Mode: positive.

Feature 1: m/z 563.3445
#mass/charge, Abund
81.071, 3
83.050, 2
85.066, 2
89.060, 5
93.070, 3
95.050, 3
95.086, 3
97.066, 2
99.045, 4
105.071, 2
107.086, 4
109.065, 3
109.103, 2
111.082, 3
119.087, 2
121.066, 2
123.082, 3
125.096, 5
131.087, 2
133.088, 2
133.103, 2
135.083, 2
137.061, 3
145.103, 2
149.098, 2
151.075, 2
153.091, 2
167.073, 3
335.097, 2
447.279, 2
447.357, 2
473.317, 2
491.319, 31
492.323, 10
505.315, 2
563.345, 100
Small ions: 153.091 C9H13O2+, 109.065 C7H9O+, 107.086 C8H11+, 99.045 C5H7O2+, 95.086 C7H11+, 95.050 C6H7O+, 93.070 C7H9+, 89.060 C4H9O2+, 81.071 C6H9+. Formula: undetermined. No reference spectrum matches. Observed at 237 s.

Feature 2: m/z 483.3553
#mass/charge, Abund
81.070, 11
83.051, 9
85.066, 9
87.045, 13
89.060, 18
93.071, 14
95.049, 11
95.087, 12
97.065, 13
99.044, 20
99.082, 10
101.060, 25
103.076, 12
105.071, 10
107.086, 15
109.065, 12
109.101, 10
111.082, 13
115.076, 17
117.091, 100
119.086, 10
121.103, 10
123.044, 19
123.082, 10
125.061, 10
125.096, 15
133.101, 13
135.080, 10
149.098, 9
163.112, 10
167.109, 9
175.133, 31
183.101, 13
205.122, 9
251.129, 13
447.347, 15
Small ions: 163.112 C11H15O+, 135.080 C9H11O+, 133.101 C10H13+, 119.086 C9H11+, 117.091 C6H13O2+, 115.076 C6H11O2+, 109.101 C8H13+, 109.065 C7H9O+, 107.086 C8H11+, 103.076 C5H11O2+, 101.060 C5H9O2+, 99.044 C5H7O2+, 97.065 C6H9O+, 95.049 C6H7O+, 89.060 C4H9O2+, 87.045 C4H7O2+, 81.070 C6H9+. Ranked ion formulas (unconfirmed): C23H52N2O6P+ (score 0.10, explains 83%). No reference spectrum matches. Observed at 238 s.

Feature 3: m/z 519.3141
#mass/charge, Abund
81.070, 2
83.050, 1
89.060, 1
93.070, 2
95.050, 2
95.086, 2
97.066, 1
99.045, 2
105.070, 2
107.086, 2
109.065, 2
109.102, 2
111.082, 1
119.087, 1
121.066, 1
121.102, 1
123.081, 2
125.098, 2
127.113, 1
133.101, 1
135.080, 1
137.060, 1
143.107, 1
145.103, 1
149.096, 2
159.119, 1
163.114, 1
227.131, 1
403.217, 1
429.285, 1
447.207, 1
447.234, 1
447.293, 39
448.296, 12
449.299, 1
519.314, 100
Ion C24H48NaO10+, likely [M+Na]+ of C24H48O10; structure open. This ion alone may not settle the call. Observed at 240 s.
Peaks:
- 81.070 C6H9+
- 93.070 C7H9+
- 95.086 C7H11+
- 107.086 C8H11+
- 109.102 C8H13+
- 149.096 C10H13O+
- 447.293 C21H44NaO8+ (loss of C3H4O2)
- 519.314 C24H48NaO10+ (precursor)

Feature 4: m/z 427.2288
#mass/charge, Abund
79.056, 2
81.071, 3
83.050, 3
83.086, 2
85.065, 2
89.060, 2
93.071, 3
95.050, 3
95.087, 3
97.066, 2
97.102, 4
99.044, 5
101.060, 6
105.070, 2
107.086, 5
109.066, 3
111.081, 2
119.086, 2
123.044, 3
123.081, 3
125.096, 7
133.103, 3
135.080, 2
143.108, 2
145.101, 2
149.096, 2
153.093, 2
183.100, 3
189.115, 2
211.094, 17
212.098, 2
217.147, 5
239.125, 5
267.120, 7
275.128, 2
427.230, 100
Ion formula probably C20H36NaO8+. Observed at 229 s.
Peaks:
- 83.050 C5H7O+
- 83.086 C6H11+
- 85.065 C5H9O+
- 89.060 C4H9O2+
- 95.050 C6H7O+
- 97.102 C7H13+
- 99.044 C5H7O2+
- 101.060 C5H9O2+
- 105.070 C8H9+
- 107.086 C8H11+
- 111.081 C7H11O+
- 119.086 C9H11+
- 123.044 C7H7O2+
- 135.080 C9H11O+
- 145.101 C11H13+
- 149.096 C10H13O+
- 183.100 C8H16NaO3+
- 211.094 C9H16NaO4+
- 239.125 C11H20NaO4+ (loss of C9H16O4)
- 267.120 C12H20NaO5+ (loss of C8H16O3)
- 427.230 C20H36NaO8+ (precursor)

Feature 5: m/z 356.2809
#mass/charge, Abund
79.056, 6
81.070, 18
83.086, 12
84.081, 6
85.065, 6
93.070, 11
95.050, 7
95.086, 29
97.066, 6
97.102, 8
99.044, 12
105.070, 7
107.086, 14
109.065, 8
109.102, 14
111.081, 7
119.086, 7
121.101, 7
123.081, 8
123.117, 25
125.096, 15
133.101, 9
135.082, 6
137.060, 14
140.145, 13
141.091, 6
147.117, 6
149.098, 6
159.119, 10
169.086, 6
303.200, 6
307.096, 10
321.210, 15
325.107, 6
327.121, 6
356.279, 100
Ion formula probably C20H38NO4+. A better scan would help confirm this. Observed at 235 s.
Peaks:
- 81.070 C6H9+
- 83.086 C6H11+
- 85.065 C5H9O+
- 93.070 C7H9+
- 95.050 C6H7O+
- 95.086 C7H11+
- 97.102 C7H13+
- 99.044 C5H7O2+
- 105.070 C8H9+
- 107.086 C8H11+
- 109.065 C7H9O+
- 109.102 C8H13+
- 111.081 C7H11O+
- 119.086 C9H11+
- 121.101 C9H13+
- 123.117 C9H15+
- 133.101 C10H13+
- 137.060 C8H9O2+
- 141.091 C8H13O2+
- 147.117 C11H15+
- 169.086 C9H13O3+ (loss of C11H25NO)
- 356.279 C20H38NO4+ (precursor)

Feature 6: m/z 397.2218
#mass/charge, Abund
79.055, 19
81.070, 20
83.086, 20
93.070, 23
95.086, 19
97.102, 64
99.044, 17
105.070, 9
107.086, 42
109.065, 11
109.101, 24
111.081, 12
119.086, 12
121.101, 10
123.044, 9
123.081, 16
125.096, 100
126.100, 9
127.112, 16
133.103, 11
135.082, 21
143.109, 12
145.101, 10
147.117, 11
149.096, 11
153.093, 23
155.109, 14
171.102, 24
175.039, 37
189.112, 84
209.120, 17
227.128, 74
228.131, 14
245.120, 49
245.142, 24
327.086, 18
Small ions: 171.102 C9H15O3+, 149.096 C10H13O+, 147.117 C11H15+, 145.101 C11H13+, 127.112 C8H15O+, 123.044 C7H7O2+, 121.101 C9H13+, 119.086 C9H11+, 111.081 C7H11O+, 109.101 C8H13+, 109.065 C7H9O+, 107.086 C8H11+, 105.070 C8H9+, 99.044 C5H7O2+, 97.102 C7H13+, 95.086 C7H11+, 93.070 C7H9+, 83.086 C6H11+, 81.070 C6H9+, 79.055 C6H7+. Formula: undetermined. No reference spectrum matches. Observed at 240 s.

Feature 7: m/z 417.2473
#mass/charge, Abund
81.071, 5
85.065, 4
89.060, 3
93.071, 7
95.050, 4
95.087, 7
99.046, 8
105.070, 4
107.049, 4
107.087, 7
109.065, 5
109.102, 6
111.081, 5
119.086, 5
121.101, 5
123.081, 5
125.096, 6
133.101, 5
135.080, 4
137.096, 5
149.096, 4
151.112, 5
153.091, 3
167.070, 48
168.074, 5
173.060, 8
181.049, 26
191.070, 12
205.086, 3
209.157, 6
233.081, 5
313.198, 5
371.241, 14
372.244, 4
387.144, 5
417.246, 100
Small ions: 151.112 C10H15O+, 149.096 C10H13O+, 137.096 C9H13O+, 135.080 C9H11O+, 133.101 C10H13+, 121.101 C9H13+, 119.086 C9H11+, 111.081 C7H11O+, 109.102 C8H13+, 109.065 C7H9O+, 107.049 C7H7O+, 105.070 C8H9+, 95.050 C6H7O+, 89.060 C4H9O2+, 85.065 C5H9O+, 81.071 C6H9+. Formula: undetermined. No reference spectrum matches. Observed at 236 s.

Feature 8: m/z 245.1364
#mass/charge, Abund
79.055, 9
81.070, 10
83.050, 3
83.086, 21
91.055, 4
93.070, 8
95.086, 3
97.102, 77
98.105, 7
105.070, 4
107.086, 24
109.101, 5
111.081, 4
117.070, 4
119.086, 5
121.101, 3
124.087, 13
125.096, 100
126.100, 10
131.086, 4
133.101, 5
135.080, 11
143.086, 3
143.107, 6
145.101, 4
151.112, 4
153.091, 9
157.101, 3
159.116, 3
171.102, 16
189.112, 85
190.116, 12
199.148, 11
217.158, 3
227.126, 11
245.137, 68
Neutral losses: H2O to 227.126. Small ions: 171.102 C9H15O3+, 143.107 C8H15O2+, 124.087 C6H10N3+, 119.086 C9H11+, 109.101 C8H13+, 107.086 C8H11+, 93.070 C7H9+, 83.086 C6H11+, 81.070 C6H9+, 79.055 C6H7+. Ranked ion formulas (unconfirmed): C10H22NaO5+ (score 0.19, explains 81%). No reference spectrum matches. Observed at 239 s.

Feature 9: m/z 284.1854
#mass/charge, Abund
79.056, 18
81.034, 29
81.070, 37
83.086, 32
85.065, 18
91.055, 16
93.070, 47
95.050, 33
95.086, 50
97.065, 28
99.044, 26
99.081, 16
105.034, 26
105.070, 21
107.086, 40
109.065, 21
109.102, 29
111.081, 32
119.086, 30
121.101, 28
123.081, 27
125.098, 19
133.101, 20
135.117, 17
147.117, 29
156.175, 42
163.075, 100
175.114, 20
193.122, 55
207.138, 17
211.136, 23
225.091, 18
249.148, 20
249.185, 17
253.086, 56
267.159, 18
The ion is C15H26NO4+. Observed at 230 s.
Peaks:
- 81.034 C5H5O+
- 81.070 C6H9+
- 83.086 C6H11+
- 85.065 C5H9O+ (loss of C10H17NO3)
- 91.055 C7H7+ (loss of C8H19NO4)
- 93.070 C7H9+ (loss of C8H17NO4)
- 95.050 C6H7O+ (loss of C9H19NO3)
- 95.086 C7H11+ (loss of C8H15NO4)
- 97.065 C6H9O+ (loss of C9H17NO3)
- 99.044 C5H7O2+ (loss of C10H19NO2)
- 99.081 C6H11O+ (loss of C9H15NO3)
- 105.034 C7H5O+ (loss of C8H21NO3)
- 105.070 C8H9+ (loss of C7H17NO4)
- 107.086 C8H11+ (loss of C7H15NO4)
- 109.065 C7H9O+ (loss of C8H17NO3)
- 109.102 C8H13+ (loss of C7H13NO4)
- 111.081 C7H11O+ (loss of C8H15NO3)
- 119.086 C9H11+ (loss of C6H15NO4)
- 121.101 C9H13+ (loss of C6H13NO4)
- 133.101 C10H13+ (loss of C5H13NO4)
- 135.117 C10H15+ (loss of C5H11NO4)
- 147.117 C11H15+ (loss of C4H11NO4)
- 156.175 C10H22N+ (loss of C5H4O4)
- 193.122 C12H17O2+ (loss of C3H9NO2)
- 207.138 C13H19O2+ (loss of C2H7NO2)
- 211.136 C15H17N+•
- 267.159 C15H23O4+ (loss of NH3)

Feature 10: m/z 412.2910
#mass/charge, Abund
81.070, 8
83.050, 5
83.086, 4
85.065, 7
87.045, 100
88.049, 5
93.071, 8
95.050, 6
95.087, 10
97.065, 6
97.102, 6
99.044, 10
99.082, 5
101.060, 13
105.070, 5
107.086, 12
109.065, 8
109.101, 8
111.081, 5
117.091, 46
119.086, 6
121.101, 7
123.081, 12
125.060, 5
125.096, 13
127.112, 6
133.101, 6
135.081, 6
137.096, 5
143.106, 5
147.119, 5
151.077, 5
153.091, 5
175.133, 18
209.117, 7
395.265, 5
Ion C19H42NO8+, likely [M+NH4]+ of C19H38O8; structure open. Observed at 233 s.
Peaks:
- 81.070 C6H9+
- 83.050 C5H7O+
- 83.086 C6H11+
- 85.065 C5H9O+
- 87.045 C4H7O2+
- 95.050 C6H7O+
- 97.065 C6H9O+
- 97.102 C7H13+
- 99.044 C5H7O2+
- 101.060 C5H9O2+
- 105.070 C8H9+
- 107.086 C8H11+
- 109.065 C7H9O+
- 109.101 C8H13+
- 111.081 C7H11O+
- 117.091 C6H13O2+
- 119.086 C9H11+
- 121.101 C9H13+
- 125.060 C7H9O2+
- 127.112 C8H15O+
- 133.101 C10H13+
- 135.081 C9H11O+
- 137.096 C9H13O+
- 143.106 C8H15O2+
- 153.091 C9H13O2+
- 175.133 C9H19O3+
- 209.117 C12H17O3+
- 395.265 C19H39O8+ (loss of NH3)

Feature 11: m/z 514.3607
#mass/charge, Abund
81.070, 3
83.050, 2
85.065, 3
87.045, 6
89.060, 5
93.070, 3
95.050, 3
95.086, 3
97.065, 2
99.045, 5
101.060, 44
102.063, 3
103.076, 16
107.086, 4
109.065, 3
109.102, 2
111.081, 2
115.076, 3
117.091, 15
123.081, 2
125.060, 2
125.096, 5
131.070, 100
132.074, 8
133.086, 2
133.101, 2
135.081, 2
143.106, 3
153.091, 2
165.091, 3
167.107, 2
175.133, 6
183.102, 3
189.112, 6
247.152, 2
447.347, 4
Ion C24H52NO10+, likely [M+NH4]+ of C24H48O10; structure open. Observed at 238 s.
Peaks:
- 87.045 C4H7O2+
- 89.060 C4H9O2+
- 99.045 C5H7O2+
- 101.060 C5H9O2+
- 103.076 C5H11O2+
- 107.086 C8H11+
- 117.091 C6H13O2+
- 131.070 C6H11O3+
- 175.133 C9H19O3+
- 189.112 C9H17O4+

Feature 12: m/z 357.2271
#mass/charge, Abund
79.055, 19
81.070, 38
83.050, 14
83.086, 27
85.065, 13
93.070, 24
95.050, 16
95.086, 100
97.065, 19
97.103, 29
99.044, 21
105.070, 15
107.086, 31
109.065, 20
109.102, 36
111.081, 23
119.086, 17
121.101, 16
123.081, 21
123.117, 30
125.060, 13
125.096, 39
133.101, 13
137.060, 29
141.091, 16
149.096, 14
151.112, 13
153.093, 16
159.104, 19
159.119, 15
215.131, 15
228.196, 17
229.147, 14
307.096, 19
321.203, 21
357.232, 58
Small ions: 151.112 C10H15O+, 149.096 C10H13O+, 141.091 C8H13O2+, 133.101 C10H13+, 125.060 C7H9O2+, 123.117 C9H15+, 121.101 C9H13+, 119.086 C9H11+, 111.081 C7H11O+, 109.102 C8H13+, 109.065 C7H9O+, 107.086 C8H11+, 105.070 C8H9+, 99.044 C5H7O2+, 97.065 C6H9O+, 95.086 C7H11+, 95.050 C6H7O+, 93.070 C7H9+, 85.065 C5H9O+, 83.086 C6H11+, 83.050 C5H7O+, 81.070 C6H9+, 79.055 C6H7+. Formula: undetermined. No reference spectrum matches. Observed at 233 s.

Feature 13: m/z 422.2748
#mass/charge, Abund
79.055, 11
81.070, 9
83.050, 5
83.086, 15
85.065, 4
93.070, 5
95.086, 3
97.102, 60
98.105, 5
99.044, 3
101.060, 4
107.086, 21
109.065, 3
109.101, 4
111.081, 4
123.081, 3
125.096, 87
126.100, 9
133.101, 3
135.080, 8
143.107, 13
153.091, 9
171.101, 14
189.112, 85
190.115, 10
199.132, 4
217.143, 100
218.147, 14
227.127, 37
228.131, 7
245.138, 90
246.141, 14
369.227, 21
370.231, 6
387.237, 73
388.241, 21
Ion formula probably C20H40NO8+. Observed at 229 s.
Peaks:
- 79.055 C6H7+
- 81.070 C6H9+
- 83.050 C5H7O+
- 83.086 C6H11+
- 85.065 C5H9O+
- 93.070 C7H9+
- 97.102 C7H13+
- 107.086 C8H11+
- 135.080 C9H11O+
- 143.107 C8H15O2+
- 153.091 C9H13O2+
- 171.101 C9H15O3+
- 189.112 C9H17O4+
- 217.143 C11H21O4+
- 227.127 C12H19O4+ (loss of C8H21NO4)
- 245.138 C12H21O5+ (loss of C8H19NO3)
- 369.227 C20H33O6+ (loss of 2 H2O + NH3)
- 387.237 C20H35O7+ (loss of H2O + NH3)

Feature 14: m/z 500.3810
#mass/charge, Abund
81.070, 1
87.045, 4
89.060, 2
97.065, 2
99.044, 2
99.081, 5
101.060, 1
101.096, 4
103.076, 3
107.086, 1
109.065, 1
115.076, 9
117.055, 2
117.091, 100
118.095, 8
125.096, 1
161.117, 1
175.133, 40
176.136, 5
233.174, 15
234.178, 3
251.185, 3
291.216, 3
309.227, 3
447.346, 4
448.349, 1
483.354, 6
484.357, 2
[M+NH4]+ of C24H50O9, probably PPG (8), CC(O)COC(C)COC(C)COC(C)COC(C)COC(C)COC(C)COC(C)CO. Observed at 235 s.
Peaks:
- 87.045 C4H7O2+
- 99.081 C6H11O+
- 101.096 C6H13O+
- 115.076 C6H11O2+
- 117.091 C6H13O2+
- 175.133 C9H19O3+
- 233.174 C12H25O4+
- 483.354 C24H51O9+ (loss of NH3)
Structure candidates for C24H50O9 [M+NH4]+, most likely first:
- 76% PPG (8), CC(O)COC(C)COC(C)COC(C)COC(C)COC(C)COC(C)COC(C)CO
- 5% OCCCOCCCOCCCOCCCOCCCOCCCOCCCOCCCO
- 4% CC(O)COC(C)COC(C)COC(C)COCC(C)OCC(C)OCC(C)OCC(C)O
- 15% something else

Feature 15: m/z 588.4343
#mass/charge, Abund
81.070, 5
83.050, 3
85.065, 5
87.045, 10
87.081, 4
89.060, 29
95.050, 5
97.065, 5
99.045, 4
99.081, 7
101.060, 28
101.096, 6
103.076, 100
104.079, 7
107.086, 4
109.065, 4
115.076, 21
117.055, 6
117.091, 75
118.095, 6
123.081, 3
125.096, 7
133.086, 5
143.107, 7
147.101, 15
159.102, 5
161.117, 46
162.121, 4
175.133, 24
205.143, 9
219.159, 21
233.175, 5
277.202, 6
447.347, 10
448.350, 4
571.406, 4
Small ions: 161.117 C8H17O3+, 147.101 C7H15O3+, 143.107 C8H15O2+, 133.086 C6H13O3+, 117.091 C6H13O2+, 117.055 C5H9O3+, 115.076 C6H11O2+, 103.076 C5H11O2+, 101.096 C6H13O+, 101.060 C5H9O2+, 99.081 C6H11O+, 97.065 C6H9O+, 89.060 C4H9O2+, 87.045 C4H7O2+, 81.070 C6H9+. Formula: undetermined. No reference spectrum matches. Observed at 234 s.

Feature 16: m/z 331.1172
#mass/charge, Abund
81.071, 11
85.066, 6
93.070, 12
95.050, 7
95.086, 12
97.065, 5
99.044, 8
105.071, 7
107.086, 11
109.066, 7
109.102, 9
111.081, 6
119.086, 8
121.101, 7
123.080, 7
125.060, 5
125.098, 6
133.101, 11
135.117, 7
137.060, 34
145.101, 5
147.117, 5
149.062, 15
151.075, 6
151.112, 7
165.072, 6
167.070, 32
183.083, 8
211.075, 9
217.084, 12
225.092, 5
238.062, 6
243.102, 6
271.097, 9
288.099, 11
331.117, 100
Ion C18H19O6+, likely [M+H]+ of C18H18O6; structure open. Observed at 237 s.
Peaks:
- 81.071 C6H9+
- 85.066 C5H9O+
- 93.070 C7H9+
- 95.050 C6H7O+
- 95.086 C7H11+
- 97.065 C6H9O+
- 99.044 C5H7O2+
- 107.086 C8H11+
- 109.102 C8H13+
- 111.081 C7H11O+
- 119.086 C9H11+
- 121.101 C9H13+
- 125.060 C7H9O2+
- 133.101 C10H13+ (loss of C8H6O6)
- 135.117 C10H15+ (loss of C8H4O6)
- 137.060 C8H9O2+ (loss of C10H10O4)
- 145.101 C11H13+ (loss of C7H6O6)
- 147.117 C11H15+ (loss of C7H4O6)
- 151.075 C9H11O2+ (loss of C9H8O4)
- 151.112 C10H15O+ (loss of C8H4O5)
- 167.070 C9H11O3+ (loss of C9H8O3)
- 211.075 C14H11O2+ (loss of C4H8O4)
- 225.092 C15H13O2+ (loss of C3H6O4)
- 238.062 C15H10O3+•
- 243.102 C15H15O3+ (loss of C3H4O3)
- 271.097 C16H15O4+ (loss of C2H4O2)
- 288.099 C16H16O5+•
- 331.117 C18H19O6+ (precursor)

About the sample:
Listed for the study as a whole: Homo sapiens, environmental samples
Mass spectrometer: Orbitrap (Q-Exactive)
Preparation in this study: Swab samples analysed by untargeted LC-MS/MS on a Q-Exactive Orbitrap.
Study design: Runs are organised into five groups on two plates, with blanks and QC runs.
Run details: material: swab
